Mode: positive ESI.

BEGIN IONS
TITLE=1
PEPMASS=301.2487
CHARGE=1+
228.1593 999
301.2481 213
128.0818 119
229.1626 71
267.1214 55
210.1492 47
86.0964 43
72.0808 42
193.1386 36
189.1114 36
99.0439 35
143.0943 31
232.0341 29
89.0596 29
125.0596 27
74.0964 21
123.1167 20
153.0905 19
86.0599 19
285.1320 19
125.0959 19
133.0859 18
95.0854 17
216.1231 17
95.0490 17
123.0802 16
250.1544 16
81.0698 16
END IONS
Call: Candidate ion formulas, none certain: C16H33N2O3+ (62% of fragment height). Eluted at 2.5 min.

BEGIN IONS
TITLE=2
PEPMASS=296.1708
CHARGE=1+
103.0390 999 C4H7O3+
89.0597 988 C4H9O2+
133.0859 449 C6H13O3+
87.0440 443 C4H7O2+
131.0703 313 C6H11O3+
279.1436 295 C12H23O7+ (loss of NH3)
207.0990 198
177.1119 197 C8H17O4+
59.0494 174 C3H7O+
296.1708 165 precursor
95.0854 159 C7H11+
261.1336 147 C12H21O6+ (loss of H2O + NH3)
120.0808 140
235.0939 135
175.0966 132 C8H15O4+
147.0654 129 C6H11O4+
191.0914 129 C8H15O5+
269.1596 124 C11H25O7+ (loss of HCN)
99.0440 103 C5H7O2+
123.0805 100 C8H11O+
159.1016 98 C8H15O3+
273.0642 97
250.1062 93
81.0699 88 C6H9+
239.1491 86 C10H23O6+ (loss of C2H3NO)
155.0312 86
101.0598 84 C5H9O2+
165.0524 82
END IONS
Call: Likely formula C12H22O7 ([M+NH4]+, ion C12H26NO7+). Eluted at 2.5 min.
Possible structures for C12H22O7 [M+NH4]+ (probability): 1,4,7,10,13,16-hexaoxacyclooctadecan-2-one, O=C1COCCOCCOCCOCCOCCO1, p=0.41 | something else, p=0.59

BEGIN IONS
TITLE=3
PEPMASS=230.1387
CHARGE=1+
86.0964 999 C5H12N+
186.1124 458 C9H16NO3+ (loss of C2H4O)
168.1017 338 C9H14NO2+ (loss of C2H6O2)
101.0233 332 C4H5O3+
100.0393 217 C4H6NO2+
132.1019 210 C6H14NO2+ (loss of C5H6O2)
214.1069 196 C10H16NO4+ (loss of CH4)
195.1128 103
69.0699 98 C5H9+
140.1069 73 C8H14NO+ (loss of C3H6O3)
213.1245 70
100.0756 66 C5H10NO+
214.1423 57
142.0863 55 C7H12NO2+ (loss of C4H8O2)
72.0445 54 C3H6NO+
179.1068 54
186.1478 49 C10H20NO2+ (loss of CO2)
187.1140 45
139.0754 40 C8H11O2+ (loss of C3H9NO2)
168.1387 40 C10H18NO+ (loss of CH2O3)
170.1172 38
215.1089 37
125.0598 37
95.0853 37
72.0808 36
173.0964 36
83.0855 36
87.0996 36
END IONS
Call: Likely formula C11H19NO4 ([M+H]+, ion C11H20NO4+). Eluted at 2.5 min.

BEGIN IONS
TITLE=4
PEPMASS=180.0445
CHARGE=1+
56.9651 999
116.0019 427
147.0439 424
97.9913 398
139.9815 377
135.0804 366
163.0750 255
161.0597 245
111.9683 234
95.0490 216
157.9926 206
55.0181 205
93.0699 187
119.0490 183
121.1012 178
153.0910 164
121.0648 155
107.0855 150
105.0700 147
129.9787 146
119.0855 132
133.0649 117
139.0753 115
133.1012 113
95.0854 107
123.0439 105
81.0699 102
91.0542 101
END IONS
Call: By mass alone: 105.0700 C8H9+, 55.0181 C3H3O+. Eluted at 2.6 min.

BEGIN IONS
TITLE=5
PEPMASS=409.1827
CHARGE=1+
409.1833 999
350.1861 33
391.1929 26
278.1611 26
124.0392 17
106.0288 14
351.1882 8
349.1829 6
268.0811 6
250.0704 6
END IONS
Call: Tentative composition C16H34KO9+. Another ion of the same compound would help confirm this. Eluted at 2.6 min.

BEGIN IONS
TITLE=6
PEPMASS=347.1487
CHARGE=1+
211.0752 999 C14H11O2+
146.0923 410
253.0855 202 C16H13O3+ (loss of C3H10O3)
275.1069 189 C19H15O2+ (loss of H8O4)
225.0909 153 C15H13O2+
175.0752 147 C11H11O2+
181.0858 140 C10H13O3+
167.0701 138 C9H11O3+
251.1065 127 C17H15O2+ (loss of C2H8O4)
311.1272 101 C19H19O4+ (loss of 2 H2O)
60.0559 97
111.0438 92 C6H7O2+
212.0781 85
113.0595 83 C6H9O2+
137.0596 80 C8H9O2+
257.0962 74 C19H13O+ (loss of H10O5)
101.0597 73 C5H9O2+
147.0443 71 C9H7O2+
99.0442 71 C5H7O2+
185.0809 70 C9H13O4+
293.1166 67 C19H17O3+ (loss of 3 H2O)
129.0549 65 C6H9O3+
269.1171 61 C17H17O3+ (loss of C2H6O3)
301.1067 61 C17H17O5+ (loss of C2H6O)
149.0599 58 C9H9O2+
329.1274 54
70.0652 47
83.0492 47 C5H7O+
END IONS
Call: Tentatively Oc1ccc2cc1-c1cc(ccc1O)CC(O)C(O)CC(O)C(O)C2 or a related isomer (C19H22O6, [M+H]+). Eluted at 2.6 min.
Possible structures for C19H22O6 [M+H]+ (probability): Oc1ccc2cc1-c1cc(ccc1O)CC(O)C(O)CC(O)C(O)C2, p=0.35 | Oc1ccc2cc1-c1cc(ccc1O)CC(O)C(O)C(O)CC(O)C2, p=0.08 | something else, p=0.57

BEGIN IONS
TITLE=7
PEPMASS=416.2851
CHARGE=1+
89.0596 999 C4H9O2+
133.0858 817 C6H13O3+
371.2271 719 C16H35O9+ (loss of C2H7N)
177.1120 332 C8H17O4+
416.2853 221 precursor
372.2305 85
283.1748 59 C12H27O7+
221.1381 55 C10H21O5+
327.2009 52 C14H31O8+ (loss of C4H11NO)
103.0390 45 C4H7O3+
87.0440 44 C4H7O2+
134.0891 35
86.0964 27
239.1491 27
107.0702 25
90.0629 25
131.0703 21
178.1156 19
195.1226 16
175.0963 11
72.0808 11
265.1639 11
353.2174 10
END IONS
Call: Likely formula C18H38O9 ([M+NH4]+, ion C18H42NO9+). Class: Organooxygen compounds. Eluted at 2.6 min.
Possible structures for C18H38O9 [M+NH4]+ (probability): 3,6,9,12,15,18,21,24-octaoxahexacosan-1-ol, CCOCCOCCOCCOCCOCCOCCOCCOCCO, p=0.41 | something else, p=0.59

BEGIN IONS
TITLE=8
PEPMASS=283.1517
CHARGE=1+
283.1514 999 precursor
265.1413 179 C13H22NaO4+ (loss of H2O)
89.0596 153 C4H9O2+
133.0858 75 C6H13O3+
99.0440 28 C5H7O2+
87.0441 24 C4H7O2+
247.1322 21
266.1442 19
177.1120 19 C8H17O4+
147.0651 18 C6H11O4+
260.0570 17
265.1133 15
205.1223 14 C13H17O2+ (loss of H7NaO3)
95.0490 13 C6H7O+
109.0647 13 C7H9O+
223.1320 12 C13H19O3+ (loss of H5NaO2)
242.0111 12
129.0545 11 C6H9O3+
151.0500 11
101.0597 11 C5H9O2+
97.0647 11 C6H9O+
165.0900 11 C10H13O2+
123.0803 10 C8H11O+
95.0852 10 C7H11+
125.0591 10 C7H9O2+
111.0803 9 C7H11O+
81.0698 9 C6H9+
107.0854 9 C8H11+
END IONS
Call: Likely formula C13H24O5 ([M+Na]+, ion C13H24NaO5+). This scan alone may not settle the call. Eluted at 2.6 min.

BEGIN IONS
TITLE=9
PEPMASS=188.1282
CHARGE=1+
170.1174 999 C9H16NO2+ (loss of H2O)
125.0960 290 C8H13O+ (loss of CH5NO2)
107.0855 228 C8H11+ (loss of CH7NO3)
135.0804 198 C9H11O+ (loss of 2 H2O + NH3)
142.1226 190 C8H16NO+ (loss of CH2O2)
97.1011 190 C7H13+ (loss of C2H5NO3)
153.0909 175 C9H13O2+ (loss of H2O + NH3)
83.0854 89 C6H11+
124.1120 85 C8H14N+ (loss of CH2O2 + H2O)
171.1205 67
152.1067 59 C9H14NO+ (loss of 2 H2O)
123.0804 59 C8H11O+ (loss of CH7NO2)
67.0543 39
87.0440 39
81.0699 39
79.0542 39
115.0389 37
55.0545 35
93.0698 33
171.1015 33
95.0855 28
166.0290 26
109.1012 26
69.0335 19
165.9817 18
126.0994 16
188.1288 16 precursor
124.0837 15
END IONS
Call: Tentatively 9-amino-9-oxononanoic acid, NC(=O)CCCCCCCC(=O)O (C9H17NO3, [M+H]+). Eluted at 2.6 min.
Possible structures for C9H17NO3 [M+H]+ (probability): 9-amino-9-oxononanoic acid, NC(=O)CCCCCCCC(=O)O, p=0.52 | 8-amino-7-oxononanoic acid, CC(N)C(=O)CCCCCC(=O)O, p=0.07 | 8-amino-2-methyl-8-oxooctanoic acid, CC(CCCCCC(N)=O)C(=O)O, p=0.05 | something else, p=0.36

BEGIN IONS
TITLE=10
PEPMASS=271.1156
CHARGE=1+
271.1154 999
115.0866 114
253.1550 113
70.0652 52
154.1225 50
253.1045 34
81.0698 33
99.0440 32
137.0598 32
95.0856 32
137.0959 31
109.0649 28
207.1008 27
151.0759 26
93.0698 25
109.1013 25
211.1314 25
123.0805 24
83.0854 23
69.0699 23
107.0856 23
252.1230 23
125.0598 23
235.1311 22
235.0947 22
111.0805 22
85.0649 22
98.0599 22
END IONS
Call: Mass differences fit H2O to 253.1045, 2 H2O to 235.0947, CH2O2 + H2O to 207.1008. By mass alone: 137.0959 C9H13O+, 115.0866 C5H11N2O+, 111.0805 C7H11O+, 109.1013 C8H13+, 109.0649 C7H9O+, 107.0856 C8H11+, 99.0440 C5H7O2+, 98.0599 C5H8NO+, 95.0856 C7H11+, 93.0698 C7H9+, 85.0649 C5H9O+, 83.0854 C6H11+, 81.0698 C6H9+, 70.0652 C4H8N+, 69.0699 C5H9+. Often a marker: 70.0652 (proline immonium); isomers are possible. Eluted at 2.6 min.

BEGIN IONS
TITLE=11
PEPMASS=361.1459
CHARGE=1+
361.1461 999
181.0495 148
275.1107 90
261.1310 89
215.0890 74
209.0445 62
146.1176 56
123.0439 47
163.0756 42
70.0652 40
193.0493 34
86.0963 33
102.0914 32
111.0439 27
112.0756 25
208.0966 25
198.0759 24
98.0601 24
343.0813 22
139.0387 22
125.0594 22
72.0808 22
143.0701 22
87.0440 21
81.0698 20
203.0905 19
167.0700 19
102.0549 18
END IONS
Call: Mass differences fit C6H10O4 to 215.0890. By mass alone: 146.1176 C7H16NO2+, 143.0701 C7H11O3+, 139.0387 C7H7O3+, 125.0594 C7H9O2+, 123.0439 C7H7O2+, 112.0756 C6H10NO+, 111.0439 C6H7O2+, 102.0914 C5H12NO+, 102.0549 C4H8NO2+, 98.0601 C5H8NO+, 87.0440 C4H7O2+, 86.0963 C5H12N+, 81.0698 C6H9+, 72.0808 C4H10N+, 70.0652 C4H8N+. Often a marker: 86.0963 (leucine or isoleucine immonium), 70.0652 (proline immonium); isomers are possible. Eluted at 2.7 min.

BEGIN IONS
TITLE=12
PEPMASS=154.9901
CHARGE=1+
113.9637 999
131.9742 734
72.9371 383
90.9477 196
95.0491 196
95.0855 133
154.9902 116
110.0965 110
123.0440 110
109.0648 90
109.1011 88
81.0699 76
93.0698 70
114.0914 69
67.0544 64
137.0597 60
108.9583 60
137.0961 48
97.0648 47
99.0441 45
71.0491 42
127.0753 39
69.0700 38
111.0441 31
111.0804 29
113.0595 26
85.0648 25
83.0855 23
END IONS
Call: Likely inorganic or metal-containing ion. Eluted at 2.7 min.

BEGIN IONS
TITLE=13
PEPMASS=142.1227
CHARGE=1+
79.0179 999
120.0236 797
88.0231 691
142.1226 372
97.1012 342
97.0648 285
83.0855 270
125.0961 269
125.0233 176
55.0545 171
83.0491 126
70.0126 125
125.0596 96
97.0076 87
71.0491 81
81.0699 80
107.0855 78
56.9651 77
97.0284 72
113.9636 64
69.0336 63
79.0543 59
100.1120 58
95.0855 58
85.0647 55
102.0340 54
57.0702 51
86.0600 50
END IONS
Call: Composition C8H16NO+; not identified further. This scan alone may not settle the call. Some main peaks are unassigned, so the spectrum may be mixed. Eluted at 2.7 min.

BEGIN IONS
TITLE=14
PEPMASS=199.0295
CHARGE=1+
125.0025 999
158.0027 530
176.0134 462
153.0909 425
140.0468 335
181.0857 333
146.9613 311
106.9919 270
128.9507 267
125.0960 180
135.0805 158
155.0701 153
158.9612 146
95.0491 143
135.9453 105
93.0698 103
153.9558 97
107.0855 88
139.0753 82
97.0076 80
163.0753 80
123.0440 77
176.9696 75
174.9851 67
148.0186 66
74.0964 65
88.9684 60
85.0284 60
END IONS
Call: By mass alone: 123.0440 C7H7O2+. Eluted at 2.7 min.

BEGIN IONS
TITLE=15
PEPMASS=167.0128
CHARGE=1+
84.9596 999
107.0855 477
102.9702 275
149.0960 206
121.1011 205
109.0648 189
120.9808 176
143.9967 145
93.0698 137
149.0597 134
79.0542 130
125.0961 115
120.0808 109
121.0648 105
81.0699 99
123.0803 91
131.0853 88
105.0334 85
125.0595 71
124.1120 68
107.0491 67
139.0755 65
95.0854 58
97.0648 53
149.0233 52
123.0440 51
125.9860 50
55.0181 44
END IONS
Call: Likely inorganic or metal-containing ion. This scan alone may not settle the call. Eluted at 2.7 min.

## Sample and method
Source given for the study: built environment
Instrument: Q Exactive
Run details: extract: 50% ethanol; method: C18 positive ESI Q Exactive Plus; setting: research building; surface location: stair_handrail; material: metal surface swab
Title: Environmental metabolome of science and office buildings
